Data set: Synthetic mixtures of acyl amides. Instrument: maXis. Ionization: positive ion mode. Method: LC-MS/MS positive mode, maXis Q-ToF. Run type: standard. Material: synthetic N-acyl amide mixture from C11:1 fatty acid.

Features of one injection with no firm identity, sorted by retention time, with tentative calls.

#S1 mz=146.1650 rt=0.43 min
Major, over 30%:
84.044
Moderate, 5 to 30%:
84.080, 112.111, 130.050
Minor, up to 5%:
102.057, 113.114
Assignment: The ion is C7H20N3+. Much of the strong signal is not assigned to this ion.

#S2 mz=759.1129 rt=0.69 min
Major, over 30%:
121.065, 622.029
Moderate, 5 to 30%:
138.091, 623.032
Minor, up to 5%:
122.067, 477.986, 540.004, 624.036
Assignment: Fragments with one fitting formula: 138.091 C8H12NO+, 121.065 C8H9O+. No confident formula. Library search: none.

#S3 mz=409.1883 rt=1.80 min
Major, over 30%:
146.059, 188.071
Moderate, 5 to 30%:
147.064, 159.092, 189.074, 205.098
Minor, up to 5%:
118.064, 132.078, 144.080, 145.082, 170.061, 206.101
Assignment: The ion is C22H25N4O4+.

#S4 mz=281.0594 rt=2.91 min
Major, over 30%:
193.044, 235.053 [C11H11N2O2S+ (loss of CH2O2)]
Moderate, 5 to 30%:
166.033, 178.031 [C9H8NOS+], 208.044, 236.059
Minor, up to 5%:
149.004 [C8H5OS+], 162.078, 164.016, 194.047, 195.058, 209.045, 234.021 [C11H8NO3S+ (loss of CH5NO)], 237.067
Assignment: Best ion formula, uncertain: C12H13N2O4S+. This spectrum alone may not be enough to confirm it. (p = 0.71)

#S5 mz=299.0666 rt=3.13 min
Major, over 30%:
281.054 [C15H9N2O4+ (loss of H2O)], 299.066 [C15H11N2O5+ precursor]
Moderate, 5 to 30%:
225.068, 253.061 [C14H9N2O3+ (loss of CH2O2)], 254.062, 282.059
Minor, up to 5%:
297.084
Assignment: Best ion formula, uncertain: C15H11N2O5+. (p = 0.67)

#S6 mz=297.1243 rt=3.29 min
Major, over 30%:
107.049 [C7H7O+], 137.060 [C8H9O2+]
Moderate, 5 to 30%:
94.041, 121.031, 138.062, 175.050 [C9H7N2O2+], 176.059, 191.081 [C10H11N2O2+], 222.079, 237.106, 253.096 [C15H13N2O2+ (loss of C2H4O)], 254.104 [C15H14N2O2+•], 265.098, 282.102
Assignment: Best ion formula, uncertain: C17H17N2O3+. (p = 0.67)

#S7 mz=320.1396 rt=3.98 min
Major, over 30%:
130.064 [C9H8N+], 176.057 [C9H8N2O2+•], 261.104, 288.113 [C18H14N3O+ (loss of CH4O)]
Moderate, 5 to 30%:
131.069, 160.069, 191.082 [C10H11N2O2+], 203.082 [C11H11N2O2+], 233.110, 260.118 [C17H14N3+ (loss of C2H4O2)], 262.104, 276.112 [C17H14N3O+ (loss of C2H4O)], 287.103, 289.118
Assignment: C19H18N3O2+; most likely C19H17N3O2 as [M+H]+. No structure assigned. (p = 0.78)

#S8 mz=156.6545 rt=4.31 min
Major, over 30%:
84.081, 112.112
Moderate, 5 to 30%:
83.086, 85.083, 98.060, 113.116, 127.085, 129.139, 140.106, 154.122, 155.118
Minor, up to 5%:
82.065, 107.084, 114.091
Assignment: No confident formula. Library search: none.

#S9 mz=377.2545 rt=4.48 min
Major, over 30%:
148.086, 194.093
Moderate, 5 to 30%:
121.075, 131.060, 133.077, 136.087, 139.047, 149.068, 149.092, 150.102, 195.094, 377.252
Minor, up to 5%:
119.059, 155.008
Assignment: Ranked ion formulas (unconfirmed): C20H33N4O3+, score 0.51. If right, neutral C20H32N4O3, [M+H]+. Assuming C20H33N4O3+: fragment formulas: 194.093 C9H12N3O2+, 150.102 C8H12N3+, 148.086 C8H10N3+, 136.087 C7H10N3+, 131.060 C8H7N2+, 121.075 C7H9N2+. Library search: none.

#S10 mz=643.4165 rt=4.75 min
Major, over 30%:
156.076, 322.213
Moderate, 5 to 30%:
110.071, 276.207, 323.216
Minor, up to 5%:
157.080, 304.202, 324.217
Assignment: The ion at 322.213 would be the monomer if this is a proton-bound dimer. Fragments with one fitting formula: 156.076 C6H10N3O2+, 110.071 C5H8N3+. No confident formula. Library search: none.

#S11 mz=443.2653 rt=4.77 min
Major, over 30%:
190.061 [C9H8N3O2+], 242.093 [C13H12N3O2+]
Moderate, 5 to 30%:
96.043 [C5H6NO+], 120.055 [C6H6N3+], 138.066 [C6H8N3O+], 164.082 [C8H10N3O+], 191.064, 202.097 [C11H12N3O+], 214.097 [C12H12N3O+], 230.092 [C12H12N3O2+], 241.108 [C13H13N4O+], 243.094, 259.119 [C13H15N4O2+], 425.254 [C24H33N4O3+ (loss of H2O)]
Assignment: Best ion formula, uncertain: C24H35N4O4+. (p = 0.79)

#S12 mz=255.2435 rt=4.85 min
Major, over 30%:
238.217 [C15H28NO+ (loss of NH3)]
Moderate, 5 to 30%:
81.070 [C6H9+], 107.085 [C8H11+], 149.132, 196.170 [C12H22NO+ (loss of C3H9N)], 239.220, 255.244 [C15H31N2O+ precursor]
Minor, up to 5%:
83.086, 93.070, 121.101, 150.136, 167.143
Assignment: A weak lead: FA 12:1 amide of 1,3-diaminopropane, C15H30N2O, [M+H]+. (p = 0.69)

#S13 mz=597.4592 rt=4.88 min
Major, over 30%:
236.202 [C15H26NO+], 299.232 [C16H31N2O3+], 300.205 [C18H26N3O+], 300.236, 341.255 [C17H33N4O3+]
Moderate, 5 to 30%:
115.088, 116.071 [C5H10NO2+], 133.098, 237.205, 255.243 [C15H31N2O+], 278.223, 279.225, 301.208, 321.214
Assignment: C32H61N4O6+; most likely C16H30N2O3 as [2M+H]+. No structure assigned. This ion alone may not settle the call. (p = 0.87)

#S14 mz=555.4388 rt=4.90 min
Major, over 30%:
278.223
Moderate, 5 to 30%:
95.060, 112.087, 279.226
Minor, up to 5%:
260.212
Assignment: The ion at 278.223 would be the monomer if this is a proton-bound dimer. Fragments with one fitting formula: 112.087 C5H10N3+, 95.060 C5H7N2+. No confident formula. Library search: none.

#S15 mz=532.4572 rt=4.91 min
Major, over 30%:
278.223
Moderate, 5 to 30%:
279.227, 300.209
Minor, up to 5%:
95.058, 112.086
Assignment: Ranked ion formulas (unconfirmed): C30H62NO6+, score 0.23. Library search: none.
